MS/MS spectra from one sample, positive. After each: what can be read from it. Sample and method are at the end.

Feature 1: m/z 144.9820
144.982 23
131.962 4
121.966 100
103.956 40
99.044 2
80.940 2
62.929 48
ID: Reads as inorganic or metal-containing ion. Confidence 0.80. RT = 5.7 min

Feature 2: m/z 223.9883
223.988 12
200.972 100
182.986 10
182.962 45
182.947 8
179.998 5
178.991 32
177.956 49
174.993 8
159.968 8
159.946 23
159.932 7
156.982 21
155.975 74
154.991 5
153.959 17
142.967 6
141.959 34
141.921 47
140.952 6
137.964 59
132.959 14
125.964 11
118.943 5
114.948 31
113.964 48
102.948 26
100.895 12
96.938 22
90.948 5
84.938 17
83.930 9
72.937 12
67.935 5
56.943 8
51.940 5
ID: Reads as inorganic or metal-containing ion. This scan alone may not settle the call. Confidence 0.78. RT = 5.8 min

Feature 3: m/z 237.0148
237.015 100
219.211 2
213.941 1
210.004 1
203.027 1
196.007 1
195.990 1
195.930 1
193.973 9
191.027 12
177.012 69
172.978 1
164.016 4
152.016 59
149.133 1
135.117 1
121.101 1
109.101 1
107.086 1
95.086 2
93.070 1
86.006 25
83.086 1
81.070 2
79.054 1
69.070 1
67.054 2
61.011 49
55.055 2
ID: [M+H]+ of C10H8N2OS2; best candidate, uncertain: 2-(4,5-dihydro-1,3-thiazol-2-yl)-1,3-benzothiazol-6-ol, Oc1ccc2nc(C3=NCCS3)sc2c1. Likely class: Benzothiazoles. Confidence 0.52. RT = 5.8 min.
Peaks: m/z 237.015 C10H9N2OS2+ precursor; m/z 191.027 C9H7N2OS+; m/z 177.012 C8H5N2OS+; m/z 164.016 C8H6NOS+; m/z 152.016 C7H6NOS+; m/z 86.006 C3H4NS+; m/z 61.011 C2H5S+
Chance of each structure for C10H8N2OS2 [M+H]+: 2-(4,5-dihydro-1,3-thiazol-2-yl)-1,3-benzothiazol-6-ol, Oc1ccc2nc(C3=NCCS3)sc2c1 52%; 2-(4,5-dihydro-1,3-thiazol-2-yl)-1,2-benzothiazol-3-one, O=c1c2ccccc2sn1C1=NCCS1 4%; 2-(4,5-dihydro-1,3-thiazol-2-yl)-1,3-benzothiazol-4-ol, Oc1cccc2sc(C3=NCCS3)nc12 4%; something else 40%

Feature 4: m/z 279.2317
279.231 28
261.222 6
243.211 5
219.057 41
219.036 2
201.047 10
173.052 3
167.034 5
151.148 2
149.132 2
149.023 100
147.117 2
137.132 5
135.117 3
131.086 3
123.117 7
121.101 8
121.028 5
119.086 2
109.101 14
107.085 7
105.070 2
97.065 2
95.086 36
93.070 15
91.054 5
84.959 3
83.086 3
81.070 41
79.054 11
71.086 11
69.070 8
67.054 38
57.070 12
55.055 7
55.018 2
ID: Composition C18H31O2+; not identified further. Likely class: Fatty Acyls. Confidence 1.00. RT = 5.8 min.
Peaks: m/z 279.231 C18H31O2+ precursor; m/z 261.222 C18H29O+; m/z 243.211 C18H27+; m/z 137.132 C10H17+; m/z 123.117 C9H15+; m/z 121.101 C9H13+; m/z 109.101 C8H13+; m/z 107.085 C8H11+; m/z 95.086 C7H11+; m/z 93.070 C7H9+; m/z 91.054 C7H7+; m/z 81.070 C6H9+; m/z 79.054 C6H7+; m/z 71.086 C5H11+; m/z 69.070 C5H9+; m/z 67.054 C5H7+; m/z 57.070 C4H9+; m/z 55.055 C4H7+

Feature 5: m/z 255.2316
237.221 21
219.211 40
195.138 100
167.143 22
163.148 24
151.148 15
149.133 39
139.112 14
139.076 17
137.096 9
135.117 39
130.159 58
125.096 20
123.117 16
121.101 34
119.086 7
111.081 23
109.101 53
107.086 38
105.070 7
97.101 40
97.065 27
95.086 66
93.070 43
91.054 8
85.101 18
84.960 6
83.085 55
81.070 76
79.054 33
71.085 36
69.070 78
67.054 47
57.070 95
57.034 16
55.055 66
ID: Composition C16H31O2+; not identified further. Likely class: Fatty Acyls. Confidence 1.00. RT = 5.8 min.
Peaks: m/z 237.221 C16H29O+; m/z 219.211 C16H27+; m/z 167.143 C11H19O+; m/z 151.148 C11H19+; m/z 139.112 C9H15O+; m/z 137.096 C9H13O+; m/z 135.117 C10H15+; m/z 125.096 C8H13O+; m/z 123.117 C9H15+; m/z 121.101 C9H13+; m/z 119.086 C9H11+; m/z 111.081 C7H11O+; m/z 109.101 C8H13+; m/z 107.086 C8H11+; m/z 105.070 C8H9+; m/z 97.101 C7H13+; m/z 97.065 C6H9O+; m/z 95.086 C7H11+; m/z 93.070 C7H9+; m/z 91.054 C7H7+; m/z 85.101 C6H13+; m/z 83.085 C6H11+; m/z 81.070 C6H9+; m/z 79.054 C6H7+; m/z 71.085 C5H11+; m/z 69.070 C5H9+; m/z 67.054 C5H7+; m/z 57.070 C4H9+; m/z 57.034 C3H5O+; m/z 55.055 C4H7+

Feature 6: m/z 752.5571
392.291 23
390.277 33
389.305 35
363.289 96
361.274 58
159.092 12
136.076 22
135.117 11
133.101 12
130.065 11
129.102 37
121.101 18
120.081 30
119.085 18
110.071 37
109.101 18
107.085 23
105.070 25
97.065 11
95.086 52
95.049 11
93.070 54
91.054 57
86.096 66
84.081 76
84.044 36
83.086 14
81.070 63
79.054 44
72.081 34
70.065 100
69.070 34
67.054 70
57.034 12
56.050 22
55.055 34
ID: Tentatively the lipid PE O-38:5 (C43H78NO7P, [M+H]+). This scan alone may not settle the call. Confidence 0.65. RT = 5.9 min.
Peaks: m/z 392.291 C20H43NO4P+; m/z 390.277 C20H41NO4P+; m/z 389.305 C25H41O3+; m/z 363.289 C23H39O3+; m/z 361.274 C23H37O3+; m/z 136.076 C8H10NO+; m/z 135.117 C10H15+; m/z 133.101 C10H13+; m/z 130.065 C9H8N+; m/z 121.101 C9H13+; m/z 120.081 C8H10N+; m/z 119.085 C9H11+; m/z 109.101 C8H13+; m/z 107.085 C8H11+; m/z 105.070 C8H9+; m/z 97.065 C6H9O+; m/z 95.086 C7H11+; m/z 95.049 C6H7O+; m/z 93.070 C7H9+; m/z 91.054 C7H7+; m/z 86.096 C5H12N+; m/z 84.081 C5H10N+; m/z 84.044 C4H6NO+; m/z 83.086 C6H11+; m/z 81.070 C6H9+; m/z 79.054 C6H7+; m/z 72.081 C4H10N+; m/z 70.065 C4H8N+; m/z 69.070 C5H9+; m/z 67.054 C5H7+; m/z 57.034 C3H5O+; m/z 56.050 C3H6N+; m/z 55.055 C4H7+

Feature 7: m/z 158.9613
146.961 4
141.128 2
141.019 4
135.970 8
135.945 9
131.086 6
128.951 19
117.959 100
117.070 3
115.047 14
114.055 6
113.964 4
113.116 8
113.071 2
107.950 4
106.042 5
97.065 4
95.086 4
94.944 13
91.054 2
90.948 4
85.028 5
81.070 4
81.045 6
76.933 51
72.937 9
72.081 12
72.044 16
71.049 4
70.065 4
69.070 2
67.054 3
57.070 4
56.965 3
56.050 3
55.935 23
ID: Reads as inorganic or metal-containing ion. Confidence 0.80. RT = 5.9 min

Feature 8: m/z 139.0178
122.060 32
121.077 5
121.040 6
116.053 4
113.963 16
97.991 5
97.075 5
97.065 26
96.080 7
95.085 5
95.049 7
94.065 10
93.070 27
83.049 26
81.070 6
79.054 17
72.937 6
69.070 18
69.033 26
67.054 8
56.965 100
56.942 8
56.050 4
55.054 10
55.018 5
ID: Reads as inorganic or metal-containing ion. This scan alone may not settle the call. Confidence 0.78. RT = 5.9 min

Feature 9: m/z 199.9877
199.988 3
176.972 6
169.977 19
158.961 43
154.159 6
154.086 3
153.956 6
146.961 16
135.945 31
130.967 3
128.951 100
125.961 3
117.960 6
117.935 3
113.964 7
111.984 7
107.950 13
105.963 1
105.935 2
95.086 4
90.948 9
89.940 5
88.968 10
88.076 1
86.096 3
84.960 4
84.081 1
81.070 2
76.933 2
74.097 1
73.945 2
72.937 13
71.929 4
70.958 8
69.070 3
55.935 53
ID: Reads as inorganic or metal-containing ion. Confidence 0.80. RT = 5.9 min

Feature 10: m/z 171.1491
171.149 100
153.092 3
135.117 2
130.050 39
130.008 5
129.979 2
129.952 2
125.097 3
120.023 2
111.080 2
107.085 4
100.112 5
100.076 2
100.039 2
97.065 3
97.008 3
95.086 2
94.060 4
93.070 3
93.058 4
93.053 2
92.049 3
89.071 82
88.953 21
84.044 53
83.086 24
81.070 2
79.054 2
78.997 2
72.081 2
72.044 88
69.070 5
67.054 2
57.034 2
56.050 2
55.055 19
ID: Ion C9H19N2O+, likely [M+H]+ of C9H18N2O; structure open. Confidence 0.86. RT = 5.9 min.
Peaks: m/z 171.149 C9H19N2O+ precursor; m/z 107.085 C8H11+; m/z 100.112 C6H14N+; m/z 89.071 C3H9N2O+; m/z 84.044 C4H6NO+; m/z 83.086 C6H11+; m/z 72.044 C3H6NO+; m/z 69.070 C5H9+; m/z 55.055 C4H7+
Chance of each structure for C9H18N2O [M+H]+: 3-Cyclohexyl-1,1-dimethylurea, CN(C)C(=O)NC1CCCCC1 46%; something else 54%

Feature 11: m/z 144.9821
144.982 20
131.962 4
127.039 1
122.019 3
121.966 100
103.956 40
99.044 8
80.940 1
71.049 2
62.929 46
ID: Reads as inorganic or metal-containing ion. Confidence 0.80. RT = 5.9 min

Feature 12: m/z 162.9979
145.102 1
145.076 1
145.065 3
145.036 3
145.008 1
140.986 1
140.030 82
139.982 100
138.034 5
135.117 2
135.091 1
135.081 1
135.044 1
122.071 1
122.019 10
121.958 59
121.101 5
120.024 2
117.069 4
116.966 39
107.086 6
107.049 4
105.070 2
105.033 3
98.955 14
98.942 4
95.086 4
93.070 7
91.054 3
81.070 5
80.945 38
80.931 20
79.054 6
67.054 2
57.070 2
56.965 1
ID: Formula: undetermined. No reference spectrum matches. RT = 6.0 min

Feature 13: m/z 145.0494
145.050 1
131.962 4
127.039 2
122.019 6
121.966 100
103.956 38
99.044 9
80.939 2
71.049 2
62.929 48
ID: Composition C6H9O4+; not identified further. Much of the strong signal is not assigned to this ion. RT = 6.0 min

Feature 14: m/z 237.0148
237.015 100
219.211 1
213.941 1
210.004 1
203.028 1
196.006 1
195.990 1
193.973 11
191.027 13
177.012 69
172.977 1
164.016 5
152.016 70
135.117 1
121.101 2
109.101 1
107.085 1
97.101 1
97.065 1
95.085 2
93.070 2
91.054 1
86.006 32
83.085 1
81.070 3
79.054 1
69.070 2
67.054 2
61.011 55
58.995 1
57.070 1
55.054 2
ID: [M+H]+ of C10H8N2OS2; best candidate, uncertain: 2-(4,5-dihydro-1,3-thiazol-2-yl)-1,3-benzothiazol-6-ol, Oc1ccc2nc(C3=NCCS3)sc2c1. Likely class: Benzothiazoles. Confidence 0.52. RT = 6.0 min.
Peaks: m/z 237.015 C10H9N2OS2+ precursor; m/z 191.027 C9H7N2OS+; m/z 177.012 C8H5N2OS+; m/z 164.016 C8H6NOS+; m/z 152.016 C7H6NOS+; m/z 86.006 C3H4NS+; m/z 61.011 C2H5S+
Chance of each structure for C10H8N2OS2 [M+H]+: 2-(4,5-dihydro-1,3-thiazol-2-yl)-1,3-benzothiazol-6-ol, Oc1ccc2nc(C3=NCCS3)sc2c1 52%; 2-(4,5-dihydro-1,3-thiazol-2-yl)-1,2-benzothiazol-3-one, O=c1c2ccccc2sn1C1=NCCS1 4%; 2-(4,5-dihydro-1,3-thiazol-2-yl)-1,3-benzothiazol-4-ol, Oc1cccc2sc(C3=NCCS3)nc12 4%; something else 40%

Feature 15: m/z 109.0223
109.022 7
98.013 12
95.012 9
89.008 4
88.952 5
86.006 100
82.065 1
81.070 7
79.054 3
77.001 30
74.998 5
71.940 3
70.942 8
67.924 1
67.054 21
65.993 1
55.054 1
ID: Formula: undetermined. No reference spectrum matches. RT = 6.0 min

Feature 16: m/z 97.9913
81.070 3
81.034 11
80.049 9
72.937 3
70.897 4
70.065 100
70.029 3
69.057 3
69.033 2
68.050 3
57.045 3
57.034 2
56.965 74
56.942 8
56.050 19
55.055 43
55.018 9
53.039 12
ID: Formula: undetermined. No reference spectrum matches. RT = 6.0 min

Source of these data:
Species: Mus musculus
MS platform: Q Exactive
Preparation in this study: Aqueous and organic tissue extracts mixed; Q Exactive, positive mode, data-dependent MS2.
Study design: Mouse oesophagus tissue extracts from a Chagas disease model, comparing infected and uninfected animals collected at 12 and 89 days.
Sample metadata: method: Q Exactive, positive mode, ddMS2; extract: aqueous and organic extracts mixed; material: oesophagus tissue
Study: Mice GIMap Oesophagus Positive
